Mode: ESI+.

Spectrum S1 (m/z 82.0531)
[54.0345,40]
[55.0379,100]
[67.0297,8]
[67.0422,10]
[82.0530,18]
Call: Fragments with one fitting formula: 67.0297 C3H3N2+, 54.0345 C3H4N+. tR 11.7 min.

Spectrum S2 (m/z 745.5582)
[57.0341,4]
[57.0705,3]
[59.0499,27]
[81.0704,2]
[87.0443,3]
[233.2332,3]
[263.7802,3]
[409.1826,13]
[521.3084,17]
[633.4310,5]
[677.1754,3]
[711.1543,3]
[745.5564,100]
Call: Candidate ion formulas, none certain: C40H77N2O10+ (score 0.12, explains 77%). Fragments with one fitting formula: 87.0443 C4H7O2+, 81.0704 C6H9+, 59.0499 C3H7O+, 57.0705 C4H9+, 57.0341 C3H5O+. tR 11.8 min.

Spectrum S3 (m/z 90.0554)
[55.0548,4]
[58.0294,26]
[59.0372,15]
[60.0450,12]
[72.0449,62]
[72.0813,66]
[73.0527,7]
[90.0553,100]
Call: Tentative composition C3H8NO2+. tR 11.8 min.
Possible structures for C3H7NO2 [M+H]+ (probability): Lactamide, CC(O)C(N)=O (12%) | not listed (88%)

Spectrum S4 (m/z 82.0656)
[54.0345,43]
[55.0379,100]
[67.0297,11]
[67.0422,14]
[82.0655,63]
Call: Ion C5H8N+, likely [M+H]+ of C5H7N; structure open. tR 11.8 min.

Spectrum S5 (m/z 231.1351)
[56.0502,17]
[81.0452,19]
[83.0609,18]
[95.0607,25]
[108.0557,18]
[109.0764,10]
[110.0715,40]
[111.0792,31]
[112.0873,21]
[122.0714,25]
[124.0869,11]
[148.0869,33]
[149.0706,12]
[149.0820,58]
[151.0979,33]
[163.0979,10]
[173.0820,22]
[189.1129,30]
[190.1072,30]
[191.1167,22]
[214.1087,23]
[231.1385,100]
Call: Candidate ion formulas, none certain: C11H15N6+ (score 0.67, explains 85%). Losses from the precursor: NH3 to 214.1087. Fragments with one fitting formula: 151.0979 C7H11N4+, 148.0869 C8H10N3+, 122.0714 C6H8N3+, 110.0715 C5H8N3+, 95.0607 C5H7N2+. Possible markers: 110.0715 (histidine immonium). tR 11.6 min.

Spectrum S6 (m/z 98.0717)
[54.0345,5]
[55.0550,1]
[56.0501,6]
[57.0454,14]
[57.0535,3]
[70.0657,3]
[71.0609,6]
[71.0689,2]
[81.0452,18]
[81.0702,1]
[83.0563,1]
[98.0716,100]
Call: Candidate ion formulas, none certain: C4H8N3+ (score 0.90, explains 77%). The first would be C4H7N3 as [M+H]+. Losses from the precursor: NH3 to 81.0452, HCN to 71.0609. Fragments with one fitting formula: 81.0452 C4H5N2+, 71.0609 C3H7N2+, 57.0454 C2H5N2+, 56.0501 C3H6N+, 54.0345 C3H4N+. tR 11.8 min.

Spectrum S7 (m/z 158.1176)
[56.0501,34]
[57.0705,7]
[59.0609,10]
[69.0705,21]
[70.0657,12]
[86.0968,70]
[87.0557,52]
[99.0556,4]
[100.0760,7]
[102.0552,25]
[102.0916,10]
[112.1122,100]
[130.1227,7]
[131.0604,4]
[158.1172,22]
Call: Ion C8H16NO2+, likely [M+H]+ of C8H15NO2; structure open. tR 11.9 min.
Possible structures for C8H15NO2 [M+H]+ (probability): 2-(ethenylamino)-4-methylpentanoic acid, C=CNC(CC(C)C)C(=O)O (13%) | 2-methyl-4-(2-methylpropyl)-1,3-oxazolidin-5-one, CC(C)CC1NC(C)OC1=O (4%) | not listed (83%)

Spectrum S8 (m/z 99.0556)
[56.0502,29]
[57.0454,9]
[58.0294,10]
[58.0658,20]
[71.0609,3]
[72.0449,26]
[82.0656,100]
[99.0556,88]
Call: Ion C4H7N2O+, likely [M+H]+ of C4H6N2O; structure open. tR 11.7 min.

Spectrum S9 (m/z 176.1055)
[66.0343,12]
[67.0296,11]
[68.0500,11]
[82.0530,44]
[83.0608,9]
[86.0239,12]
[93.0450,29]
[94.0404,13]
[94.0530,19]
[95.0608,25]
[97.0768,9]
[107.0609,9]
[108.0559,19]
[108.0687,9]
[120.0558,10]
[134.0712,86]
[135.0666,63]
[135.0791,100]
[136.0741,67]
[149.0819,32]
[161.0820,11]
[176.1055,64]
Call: Fragments with one fitting formula: 135.0666 C6H7N4+, 134.0712 C7H8N3+, 108.0559 C5H6N3+, 68.0500 C4H6N+, 66.0343 C4H4N+. tR 11.8 min.

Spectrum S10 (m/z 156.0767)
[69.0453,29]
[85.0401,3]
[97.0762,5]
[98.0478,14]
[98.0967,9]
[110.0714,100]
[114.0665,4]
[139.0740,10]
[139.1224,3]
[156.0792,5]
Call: [M+H]+ of C6H9N3O2, probably histidine, NC(Cc1c[nH]cn1)C(=O)O. tR 11.8 min.
Possible structures for C6H9N3O2 [M+H]+ (probability): histidine, NC(Cc1c[nH]cn1)C(=O)O (76%) | not listed (24%)

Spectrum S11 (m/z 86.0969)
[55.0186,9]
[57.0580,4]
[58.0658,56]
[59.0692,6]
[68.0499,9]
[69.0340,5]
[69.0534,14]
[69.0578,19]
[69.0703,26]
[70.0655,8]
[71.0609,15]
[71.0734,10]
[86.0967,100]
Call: Ion C5H12N+, likely [M+H]+ of C5H11N; structure open. tR 11.7 min.
Possible structures for C5H11N [M+H]+ (probability): pentan-3-imine, CCC(=N)CC (6%) | pentan-2-imine, CCCC(C)=N (4%) | not listed (90%)

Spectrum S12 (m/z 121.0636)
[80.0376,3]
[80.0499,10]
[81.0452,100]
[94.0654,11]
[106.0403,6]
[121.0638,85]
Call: Fragments with one fitting formula: 106.0403 C5H4N3+, 81.0452 C4H5N2+, 80.0499 C5H6N+. tR 11.8 min.

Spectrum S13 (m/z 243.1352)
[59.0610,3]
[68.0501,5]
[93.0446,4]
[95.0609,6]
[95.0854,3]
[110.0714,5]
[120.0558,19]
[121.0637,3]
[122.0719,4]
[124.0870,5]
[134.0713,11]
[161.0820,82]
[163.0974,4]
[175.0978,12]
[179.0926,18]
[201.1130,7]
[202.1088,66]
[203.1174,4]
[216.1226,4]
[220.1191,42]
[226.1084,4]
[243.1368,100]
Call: Fragments with one fitting formula: 134.0713 C7H8N3+, 120.0558 C6H6N3+, 110.0714 C5H8N3+, 95.0609 C5H7N2+, 68.0501 C4H6N+. tR 11.7 min.

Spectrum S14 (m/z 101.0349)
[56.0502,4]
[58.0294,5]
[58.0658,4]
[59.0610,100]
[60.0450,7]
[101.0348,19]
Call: Ion C3H5N2O2+, likely [M+H]+ of C3H4N2O2; structure open. Much of the strong signal is not assigned to this ion. tR 11.7 min.

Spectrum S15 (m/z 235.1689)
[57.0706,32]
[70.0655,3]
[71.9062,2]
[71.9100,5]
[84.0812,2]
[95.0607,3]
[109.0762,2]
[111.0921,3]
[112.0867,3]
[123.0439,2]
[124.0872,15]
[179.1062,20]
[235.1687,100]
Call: [M+H]+ of C15H22O2, probably 3,5-Ditert-butyl-4-hydroxybenzaldehyde, CC(C)(C)c1cc(C=O)cc(C(C)(C)C)c1O. tR 11.8 min.
Possible structures for C15H22O2 [M+H]+ (probability): 3,5-Ditert-butyl-4-hydroxybenzaldehyde, CC(C)(C)c1cc(C=O)cc(C(C)(C)C)c1O (74%) | 3,5-Di-tert-butylsalicylaldehyde, CC(C)(C)c1cc(C=O)c(O)c(C(C)(C)C)c1 (8%) | not listed (18%)

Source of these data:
MS platform: Q Exactive Plus
Extract: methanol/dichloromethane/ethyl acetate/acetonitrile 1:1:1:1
State: OK
Material: backyard soil
Method: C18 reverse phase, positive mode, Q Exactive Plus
Setting: city: Binger
Dataset: Universtiy of Oklahoma USA soils 2019
